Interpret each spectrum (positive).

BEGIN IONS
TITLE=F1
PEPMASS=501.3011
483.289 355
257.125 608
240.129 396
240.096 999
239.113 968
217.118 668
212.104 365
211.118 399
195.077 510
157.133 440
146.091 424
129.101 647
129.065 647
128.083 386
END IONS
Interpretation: Likely formula C22H40N6O7 ([M+H]+, ion C22H41N6O7+). A better scan would help confirm this. Estimated probability 0.81. RT = 3.3 min.
Peak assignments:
129.065 C5H9N2O2+
157.133 C8H17N2O+
195.077 C12H9N3+•
240.129 C6H18N5O5+
257.125 C10H17N4O4+
483.289 C22H39N6O6+

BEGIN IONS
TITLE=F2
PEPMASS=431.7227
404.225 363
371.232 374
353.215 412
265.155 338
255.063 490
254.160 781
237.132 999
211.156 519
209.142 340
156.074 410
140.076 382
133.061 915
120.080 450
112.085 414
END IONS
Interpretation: No confident formula. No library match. RT = 3.5 min

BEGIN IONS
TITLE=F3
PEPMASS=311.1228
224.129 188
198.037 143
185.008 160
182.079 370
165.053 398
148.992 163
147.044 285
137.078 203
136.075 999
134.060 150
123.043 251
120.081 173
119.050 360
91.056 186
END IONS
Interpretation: [M+H]+ of C14H18N2O6; probably Glutamyltyrosine, NC(CCC(=O)NC(Cc1ccc(O)cc1)C(=O)O)C(=O)O or a near isomer. Class: Carboxylic acids and derivatives. Estimated probability 0.78. RT = 1.1 min.
Ranked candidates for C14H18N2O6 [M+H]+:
0.26 Glutamyltyrosine, NC(CCC(=O)NC(Cc1ccc(O)cc1)C(=O)O)C(=O)O
0.05 alpha-Glutamyl-Tyrosine, NC(CCC(=O)O)C(=O)NC(Cc1ccc(O)cc1)C(=O)O
0.03 CC(=O)NC(CO)C(=O)NC(Cc1ccc(O)cc1)C(=O)O (in silico)
0.66 none of these
Peak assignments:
119.050 C8H7O+
120.081 C8H10N+
123.043 C7H7O2+
134.060 C8H8NO+
136.075 C8H10NO+
147.044 C9H7O2+
165.053 C9H9O3+
185.008 C7H5O6+
224.129 C12H18NO3+

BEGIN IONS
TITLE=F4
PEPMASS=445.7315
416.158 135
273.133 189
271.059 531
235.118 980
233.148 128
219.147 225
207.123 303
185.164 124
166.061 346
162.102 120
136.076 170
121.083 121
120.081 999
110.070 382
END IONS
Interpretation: Low-mass fragments fit 136.076 C8H10NO+, 120.081 C8H10N+, 110.070 C5H8N3+. Commonly read as 136.076 (tyrosine immonium), 120.081 (phenylalanine immonium), 110.070 (histidine immonium), though other structures fit. No confident formula. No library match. RT = 4.0 min

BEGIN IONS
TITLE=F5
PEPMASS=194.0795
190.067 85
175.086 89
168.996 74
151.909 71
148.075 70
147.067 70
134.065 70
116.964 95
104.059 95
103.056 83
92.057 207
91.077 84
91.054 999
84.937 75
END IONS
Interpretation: Tentative composition C10H12NO3+. Estimated probability 0.66. RT = 2.4 min.
Peak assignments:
91.054 C7H7+
148.075 C9H10NO+

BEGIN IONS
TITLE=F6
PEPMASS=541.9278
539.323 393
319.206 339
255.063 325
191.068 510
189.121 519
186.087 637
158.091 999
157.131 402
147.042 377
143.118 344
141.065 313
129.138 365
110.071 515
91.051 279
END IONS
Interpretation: Low-mass fragments fit 141.065 C6H9N2O2+, 129.138 C7H17N2+. No confident formula. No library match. RT = 3.4 min

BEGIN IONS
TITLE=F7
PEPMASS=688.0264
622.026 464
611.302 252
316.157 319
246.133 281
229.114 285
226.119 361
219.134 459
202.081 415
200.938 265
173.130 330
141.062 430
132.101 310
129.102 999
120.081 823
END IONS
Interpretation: Low-mass fragments fit 120.081 C8H10N+. Commonly read as 120.081 (phenylalanine immonium), though other structures fit. No confident formula. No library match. RT = 4.3 min

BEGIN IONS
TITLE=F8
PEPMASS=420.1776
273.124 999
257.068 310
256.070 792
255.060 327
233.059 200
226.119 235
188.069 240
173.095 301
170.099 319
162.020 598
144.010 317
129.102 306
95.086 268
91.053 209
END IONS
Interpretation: Low-mass fragments fit 95.086 C7H11+. No confident formula. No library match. RT = 3.5 min

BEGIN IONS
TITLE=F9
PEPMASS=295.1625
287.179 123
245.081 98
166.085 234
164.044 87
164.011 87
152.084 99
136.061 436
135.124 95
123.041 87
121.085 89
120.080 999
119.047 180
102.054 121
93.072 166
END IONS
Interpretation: Low-mass fragments fit 102.054 C4H8NO2+. No confident formula. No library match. RT = 1.2 min

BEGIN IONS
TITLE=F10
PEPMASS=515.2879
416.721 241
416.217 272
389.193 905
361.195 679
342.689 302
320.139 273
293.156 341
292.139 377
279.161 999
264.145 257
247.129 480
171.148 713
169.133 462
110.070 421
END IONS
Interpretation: No confident formula. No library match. RT = 3.1 min

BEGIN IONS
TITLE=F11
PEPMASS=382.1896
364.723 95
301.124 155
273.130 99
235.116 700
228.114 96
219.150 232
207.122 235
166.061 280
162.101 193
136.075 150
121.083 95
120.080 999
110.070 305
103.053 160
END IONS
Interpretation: Low-mass fragments fit 120.080 C8H10N+, 110.070 C5H8N3+, 103.053 C8H7+. Commonly read as 120.080 (phenylalanine immonium), 110.070 (histidine immonium), though other structures fit. No confident formula. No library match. RT = 3.1 min

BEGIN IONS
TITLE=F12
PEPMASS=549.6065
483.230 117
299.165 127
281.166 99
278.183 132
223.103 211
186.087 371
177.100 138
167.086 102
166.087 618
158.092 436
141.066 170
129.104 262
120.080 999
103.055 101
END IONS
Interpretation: Low-mass fragments fit 120.080 C8H10N+, 103.055 C8H7+. Commonly read as 120.080 (phenylalanine immonium), though other structures fit. No confident formula. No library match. RT = 3.6 min

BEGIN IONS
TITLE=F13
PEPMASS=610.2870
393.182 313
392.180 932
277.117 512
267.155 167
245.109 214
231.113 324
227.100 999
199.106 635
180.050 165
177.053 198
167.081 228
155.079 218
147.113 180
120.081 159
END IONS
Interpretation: Likely formula C31H39N5O8 ([M+H]+, ion C31H40N5O8+). Class: Polypeptides. A better scan would help confirm this. Estimated probability 0.88. RT = 4.2 min.
Ranked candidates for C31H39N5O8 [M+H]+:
0.15 CC(NC(=O)C(N)Cc1ccccc1)C(=O)N1CCCC1C(=O)NC(CCC(=O)O)C(=O)NC(Cc1ccccc1)C(=O)O (in silico)
0.85 none of these
Peak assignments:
120.081 C8H10N+
147.113 C6H15N2O2+
155.079 C5H9N5O+•
167.081 C8H11N2O2+
177.053 C10H9O3+
199.106 C9H15N2O3+
231.113 C13H15N2O2+
245.109 C5H17N4O7+
267.155 C10H23N2O6+
277.117 C14H17N2O4+
392.180 C19H26N3O6+

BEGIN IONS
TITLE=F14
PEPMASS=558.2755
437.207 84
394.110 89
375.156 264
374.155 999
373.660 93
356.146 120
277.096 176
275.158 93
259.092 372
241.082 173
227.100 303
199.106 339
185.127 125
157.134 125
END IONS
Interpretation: Tentative composition C24H40N5O10+. Estimated probability 0.56. RT = 2.3 min.
Peak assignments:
185.127 C9H17N2O2+
199.106 C9H15N2O3+
241.082 C10H13N2O5+
259.092 C10H15N2O6+
277.096 C17H13N2O2+
374.155 C15H24N3O8+

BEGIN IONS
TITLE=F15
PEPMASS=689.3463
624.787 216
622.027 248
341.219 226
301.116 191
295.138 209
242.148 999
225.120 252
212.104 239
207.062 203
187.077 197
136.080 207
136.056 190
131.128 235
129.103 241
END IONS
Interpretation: Low-mass fragments fit 131.128 C5H15N4+, 129.103 C6H13N2O+. No confident formula. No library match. RT = 4.2 min

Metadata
Organism or sample type: Mus musculus
Acquired on: maXis
Preparation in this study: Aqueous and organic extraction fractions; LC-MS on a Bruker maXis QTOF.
Extract: aqueous
Dataset: Mouse dataset
